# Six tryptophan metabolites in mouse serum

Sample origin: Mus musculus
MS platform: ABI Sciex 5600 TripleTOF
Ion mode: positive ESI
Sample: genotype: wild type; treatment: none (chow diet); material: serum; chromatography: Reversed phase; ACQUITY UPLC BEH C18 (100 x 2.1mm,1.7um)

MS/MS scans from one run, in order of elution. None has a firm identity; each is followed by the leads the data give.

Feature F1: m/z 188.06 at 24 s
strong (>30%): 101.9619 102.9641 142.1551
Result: Likely inorganic or metal-containing ion. This scan alone may not settle the call.

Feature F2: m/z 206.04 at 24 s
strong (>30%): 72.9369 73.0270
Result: Likely inorganic or metal-containing ion. This scan alone may not settle the call.

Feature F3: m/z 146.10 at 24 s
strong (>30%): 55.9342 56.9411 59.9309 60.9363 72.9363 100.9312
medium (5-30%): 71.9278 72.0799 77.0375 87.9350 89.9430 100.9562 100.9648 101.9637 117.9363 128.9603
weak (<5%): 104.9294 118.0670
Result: Likely inorganic or metal-containing ion.

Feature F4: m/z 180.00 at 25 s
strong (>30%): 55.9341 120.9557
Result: Likely inorganic or metal-containing ion. This scan alone may not settle the call.

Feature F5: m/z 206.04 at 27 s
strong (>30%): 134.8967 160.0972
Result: Likely inorganic or metal-containing ion. This scan alone may not settle the call.

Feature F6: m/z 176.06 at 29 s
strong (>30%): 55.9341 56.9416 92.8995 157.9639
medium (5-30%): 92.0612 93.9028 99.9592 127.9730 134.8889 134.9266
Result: Likely inorganic or metal-containing ion. This scan alone may not settle the call.

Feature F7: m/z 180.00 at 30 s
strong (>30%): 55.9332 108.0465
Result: Likely inorganic or metal-containing ion. This scan alone may not settle the call.

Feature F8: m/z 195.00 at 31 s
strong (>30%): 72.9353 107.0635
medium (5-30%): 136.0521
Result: Likely inorganic or metal-containing ion. This scan alone may not settle the call.

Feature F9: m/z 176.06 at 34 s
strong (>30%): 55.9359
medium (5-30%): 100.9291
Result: Likely inorganic or metal-containing ion. This scan alone may not settle the call.

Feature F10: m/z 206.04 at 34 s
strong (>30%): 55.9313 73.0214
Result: Likely inorganic or metal-containing ion. This scan alone may not settle the call.

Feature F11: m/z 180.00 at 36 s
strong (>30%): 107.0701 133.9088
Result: Likely inorganic or metal-containing ion. This scan alone may not settle the call.

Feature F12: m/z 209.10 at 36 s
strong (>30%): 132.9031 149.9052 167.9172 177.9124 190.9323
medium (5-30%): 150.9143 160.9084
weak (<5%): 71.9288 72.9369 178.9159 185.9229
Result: Likely inorganic or metal-containing ion.

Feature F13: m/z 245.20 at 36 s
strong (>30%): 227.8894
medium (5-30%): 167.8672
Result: Likely inorganic or metal-containing ion. This scan alone may not settle the call.

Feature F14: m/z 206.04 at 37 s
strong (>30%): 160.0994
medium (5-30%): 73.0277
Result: Likely inorganic or metal-containing ion. This scan alone may not settle the call.

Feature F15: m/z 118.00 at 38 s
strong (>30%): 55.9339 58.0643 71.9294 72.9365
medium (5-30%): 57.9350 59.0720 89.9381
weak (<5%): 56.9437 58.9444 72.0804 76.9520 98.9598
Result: Likely inorganic or metal-containing ion.
